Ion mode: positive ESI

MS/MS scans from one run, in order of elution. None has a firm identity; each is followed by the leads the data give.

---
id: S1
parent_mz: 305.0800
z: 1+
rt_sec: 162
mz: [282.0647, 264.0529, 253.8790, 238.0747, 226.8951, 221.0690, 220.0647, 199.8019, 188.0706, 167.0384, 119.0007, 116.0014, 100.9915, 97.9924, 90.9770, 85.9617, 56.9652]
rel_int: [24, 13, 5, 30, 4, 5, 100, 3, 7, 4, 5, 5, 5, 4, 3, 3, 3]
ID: Formula candidates: C14H14ClN4O2+, score 0.80. Top candidate: [M+H]+ of C14H13ClN4O2. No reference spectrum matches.

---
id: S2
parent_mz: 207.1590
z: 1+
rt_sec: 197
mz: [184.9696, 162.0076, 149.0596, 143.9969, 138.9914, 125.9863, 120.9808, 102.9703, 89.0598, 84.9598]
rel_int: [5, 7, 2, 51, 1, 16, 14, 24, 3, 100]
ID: Tentative composition C10H23O4+. This spectrum alone may not be enough to confirm it. Some main peaks are unassigned, so the spectrum may be mixed.

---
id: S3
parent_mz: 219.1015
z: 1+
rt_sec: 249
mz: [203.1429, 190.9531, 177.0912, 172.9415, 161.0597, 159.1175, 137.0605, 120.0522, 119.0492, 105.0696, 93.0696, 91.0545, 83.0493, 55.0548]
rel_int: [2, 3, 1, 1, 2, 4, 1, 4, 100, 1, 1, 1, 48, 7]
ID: Ion formula C13H15O3+; adduct and structure open. A better scan would help confirm this.

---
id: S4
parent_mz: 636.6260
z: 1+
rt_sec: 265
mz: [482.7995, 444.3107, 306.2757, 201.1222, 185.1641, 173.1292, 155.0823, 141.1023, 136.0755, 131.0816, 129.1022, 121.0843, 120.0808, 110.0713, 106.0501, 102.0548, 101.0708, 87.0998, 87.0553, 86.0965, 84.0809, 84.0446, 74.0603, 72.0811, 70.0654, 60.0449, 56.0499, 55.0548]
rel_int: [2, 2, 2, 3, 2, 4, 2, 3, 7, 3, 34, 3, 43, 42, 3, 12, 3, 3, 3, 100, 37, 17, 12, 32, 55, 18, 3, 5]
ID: Small ions: 120.0808 C8H10N+, 86.0965 C5H12N+, 70.0654 C4H8N+. No confident formula. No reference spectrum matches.

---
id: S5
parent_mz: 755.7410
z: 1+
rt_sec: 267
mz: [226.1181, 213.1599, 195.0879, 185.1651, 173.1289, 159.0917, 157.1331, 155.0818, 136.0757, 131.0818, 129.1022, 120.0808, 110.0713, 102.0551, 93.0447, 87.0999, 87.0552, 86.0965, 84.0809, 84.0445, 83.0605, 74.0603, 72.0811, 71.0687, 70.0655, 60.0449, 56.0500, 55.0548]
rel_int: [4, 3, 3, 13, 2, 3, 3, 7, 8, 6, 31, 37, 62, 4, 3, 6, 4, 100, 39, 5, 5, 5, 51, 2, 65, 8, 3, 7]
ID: Small ions: 110.0713 C5H8N3+, 86.0965 C5H12N+, 70.0655 C4H8N+. No confident formula. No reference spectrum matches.

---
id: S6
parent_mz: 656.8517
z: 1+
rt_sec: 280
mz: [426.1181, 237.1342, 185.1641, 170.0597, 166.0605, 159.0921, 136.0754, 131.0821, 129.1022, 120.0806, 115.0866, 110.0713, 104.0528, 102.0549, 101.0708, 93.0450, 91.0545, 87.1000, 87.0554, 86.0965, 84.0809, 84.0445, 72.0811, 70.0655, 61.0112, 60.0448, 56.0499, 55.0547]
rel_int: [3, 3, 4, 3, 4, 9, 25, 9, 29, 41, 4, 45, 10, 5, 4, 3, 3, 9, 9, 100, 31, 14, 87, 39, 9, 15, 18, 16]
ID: Small ions: 110.0713 C5H8N3+, 86.0965 C5H12N+, 72.0811 C4H10N+. No confident formula. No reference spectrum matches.

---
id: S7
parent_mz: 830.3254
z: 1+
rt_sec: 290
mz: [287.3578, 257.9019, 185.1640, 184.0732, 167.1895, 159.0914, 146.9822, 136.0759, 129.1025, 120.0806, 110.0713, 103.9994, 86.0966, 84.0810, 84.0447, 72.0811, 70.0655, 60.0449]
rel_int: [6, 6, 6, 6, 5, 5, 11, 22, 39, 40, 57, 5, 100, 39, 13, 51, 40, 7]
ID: Small ions: 110.0713 C5H8N3+, 86.0966 C5H12N+, 72.0811 C4H10N+. No confident formula. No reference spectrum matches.

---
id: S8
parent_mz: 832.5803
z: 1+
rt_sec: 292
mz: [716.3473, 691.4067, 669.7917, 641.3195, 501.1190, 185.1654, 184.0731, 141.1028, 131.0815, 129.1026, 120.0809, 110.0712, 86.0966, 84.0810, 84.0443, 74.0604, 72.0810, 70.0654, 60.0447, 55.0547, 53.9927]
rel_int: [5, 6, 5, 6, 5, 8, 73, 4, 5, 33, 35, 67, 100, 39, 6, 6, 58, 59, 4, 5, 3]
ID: Ion C46H84NNaO8P+, likely [M+Na]+ of C46H84NO8P; structure open. Likely class: Glycerophospholipids. A better scan would help confirm this.

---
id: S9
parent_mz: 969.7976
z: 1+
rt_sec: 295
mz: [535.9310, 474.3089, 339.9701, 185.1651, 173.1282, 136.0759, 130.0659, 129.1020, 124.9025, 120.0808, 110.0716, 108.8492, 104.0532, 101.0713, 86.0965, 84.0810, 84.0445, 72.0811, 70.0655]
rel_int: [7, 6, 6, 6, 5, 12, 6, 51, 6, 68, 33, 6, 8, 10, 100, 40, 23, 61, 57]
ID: Small ions: 120.0808 C8H10N+, 86.0965 C5H12N+, 72.0811 C4H10N+. No confident formula. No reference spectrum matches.

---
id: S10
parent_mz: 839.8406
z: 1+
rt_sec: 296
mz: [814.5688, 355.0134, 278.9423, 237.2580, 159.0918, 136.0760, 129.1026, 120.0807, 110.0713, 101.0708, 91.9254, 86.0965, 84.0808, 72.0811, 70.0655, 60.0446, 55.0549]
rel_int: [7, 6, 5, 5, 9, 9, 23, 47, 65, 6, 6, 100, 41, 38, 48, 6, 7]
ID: Small ions: 110.0713 C5H8N3+, 86.0965 C5H12N+, 70.0655 C4H8N+. No confident formula. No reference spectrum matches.

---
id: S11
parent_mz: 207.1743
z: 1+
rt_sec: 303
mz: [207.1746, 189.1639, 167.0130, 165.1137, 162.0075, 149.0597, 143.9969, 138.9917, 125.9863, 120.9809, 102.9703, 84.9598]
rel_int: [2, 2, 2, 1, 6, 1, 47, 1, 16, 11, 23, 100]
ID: Tentative composition C14H23O+. This spectrum alone may not be enough to confirm it. Some main peaks are unassigned, so the spectrum may be mixed.

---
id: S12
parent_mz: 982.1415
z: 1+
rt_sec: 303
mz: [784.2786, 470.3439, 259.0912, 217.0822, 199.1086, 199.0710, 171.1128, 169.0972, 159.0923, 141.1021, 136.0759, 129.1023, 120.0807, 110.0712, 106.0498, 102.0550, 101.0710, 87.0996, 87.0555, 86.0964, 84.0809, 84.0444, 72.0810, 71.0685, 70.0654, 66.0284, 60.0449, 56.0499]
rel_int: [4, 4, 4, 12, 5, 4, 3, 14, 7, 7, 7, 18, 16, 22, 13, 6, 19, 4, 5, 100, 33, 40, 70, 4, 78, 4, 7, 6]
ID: Small ions: 86.0964 C5H12N+, 72.0810 C4H10N+, 70.0654 C4H8N+. No confident formula. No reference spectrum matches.

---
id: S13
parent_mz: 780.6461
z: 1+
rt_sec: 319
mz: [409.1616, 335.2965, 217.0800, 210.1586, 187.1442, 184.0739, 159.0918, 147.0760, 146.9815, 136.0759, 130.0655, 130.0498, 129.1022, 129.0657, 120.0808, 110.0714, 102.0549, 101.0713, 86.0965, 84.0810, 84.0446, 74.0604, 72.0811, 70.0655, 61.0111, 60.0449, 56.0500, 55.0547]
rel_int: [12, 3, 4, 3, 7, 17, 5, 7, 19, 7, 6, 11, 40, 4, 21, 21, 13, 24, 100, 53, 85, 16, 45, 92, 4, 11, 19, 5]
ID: Small ions: 86.0965 C5H12N+, 84.0446 C4H6NO+, 70.0655 C4H8N+. No confident formula. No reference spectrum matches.

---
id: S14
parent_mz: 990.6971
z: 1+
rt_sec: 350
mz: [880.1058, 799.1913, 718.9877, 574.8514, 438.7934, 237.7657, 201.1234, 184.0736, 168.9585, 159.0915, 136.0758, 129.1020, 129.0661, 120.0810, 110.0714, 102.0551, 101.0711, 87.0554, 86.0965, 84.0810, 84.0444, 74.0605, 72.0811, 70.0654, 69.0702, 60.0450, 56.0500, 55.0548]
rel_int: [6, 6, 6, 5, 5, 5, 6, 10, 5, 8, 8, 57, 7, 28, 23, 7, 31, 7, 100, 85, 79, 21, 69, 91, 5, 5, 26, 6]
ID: Small ions: 86.0965 C5H12N+, 84.0810 C5H10N+, 70.0654 C4H8N+. No confident formula. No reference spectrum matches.

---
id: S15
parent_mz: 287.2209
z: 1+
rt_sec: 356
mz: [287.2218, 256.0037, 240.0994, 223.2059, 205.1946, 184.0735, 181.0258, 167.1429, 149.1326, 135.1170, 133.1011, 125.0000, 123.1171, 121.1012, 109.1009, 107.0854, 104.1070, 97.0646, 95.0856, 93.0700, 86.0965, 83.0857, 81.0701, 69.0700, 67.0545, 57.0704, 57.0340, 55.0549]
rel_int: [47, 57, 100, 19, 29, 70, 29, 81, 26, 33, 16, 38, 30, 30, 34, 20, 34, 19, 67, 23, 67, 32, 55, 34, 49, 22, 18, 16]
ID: Losses from the precursor: CH2O2 + H2O to 223.2059. Small ions: 167.1429 C11H19O+, 95.0856 C7H11+, 86.0965 C5H12N+. No confident formula. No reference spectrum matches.

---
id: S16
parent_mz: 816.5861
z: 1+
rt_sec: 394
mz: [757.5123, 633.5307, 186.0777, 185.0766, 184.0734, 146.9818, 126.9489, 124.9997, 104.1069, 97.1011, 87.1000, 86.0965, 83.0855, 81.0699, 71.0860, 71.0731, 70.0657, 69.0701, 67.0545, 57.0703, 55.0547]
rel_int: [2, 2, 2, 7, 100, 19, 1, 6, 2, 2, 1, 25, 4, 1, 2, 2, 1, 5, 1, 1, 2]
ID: Tentative composition C46H84NNaO7P+.

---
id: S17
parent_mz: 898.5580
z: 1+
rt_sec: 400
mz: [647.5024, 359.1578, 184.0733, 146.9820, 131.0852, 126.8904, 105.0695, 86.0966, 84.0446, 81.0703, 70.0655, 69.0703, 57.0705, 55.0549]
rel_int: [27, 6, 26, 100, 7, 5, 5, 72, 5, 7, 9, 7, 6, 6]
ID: Small ions: 86.0966 C5H12N+, 81.0703 C6H9+, 70.0655 C4H8N+. No confident formula. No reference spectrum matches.

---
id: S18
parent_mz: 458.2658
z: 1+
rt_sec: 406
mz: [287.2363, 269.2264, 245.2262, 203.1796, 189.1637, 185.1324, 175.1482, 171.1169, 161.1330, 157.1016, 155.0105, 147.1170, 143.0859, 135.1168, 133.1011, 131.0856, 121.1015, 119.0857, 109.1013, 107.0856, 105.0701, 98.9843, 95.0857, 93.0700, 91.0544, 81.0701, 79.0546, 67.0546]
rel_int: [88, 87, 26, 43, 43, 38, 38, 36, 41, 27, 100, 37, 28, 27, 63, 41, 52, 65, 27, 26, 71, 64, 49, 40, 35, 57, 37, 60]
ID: Small ions: 133.1011 C10H13+, 119.0857 C9H11+, 105.0701 C8H9+. Formula candidates: C23H41NO6P+, score 0.55. Top candidate: [M+H]+ of C23H40NO6P. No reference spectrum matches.

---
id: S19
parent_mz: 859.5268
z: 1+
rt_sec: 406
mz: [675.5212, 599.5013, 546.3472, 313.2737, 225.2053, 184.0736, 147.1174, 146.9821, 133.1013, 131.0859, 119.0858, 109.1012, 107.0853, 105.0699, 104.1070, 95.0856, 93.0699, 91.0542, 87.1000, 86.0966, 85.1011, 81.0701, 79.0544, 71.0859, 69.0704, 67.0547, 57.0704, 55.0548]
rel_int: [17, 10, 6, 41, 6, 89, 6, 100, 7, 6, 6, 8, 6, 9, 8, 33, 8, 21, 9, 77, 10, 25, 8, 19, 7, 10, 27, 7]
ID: Small ions: 95.0856 C7H11+, 86.0966 C5H12N+, 57.0704 C4H9+. No confident formula. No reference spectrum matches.
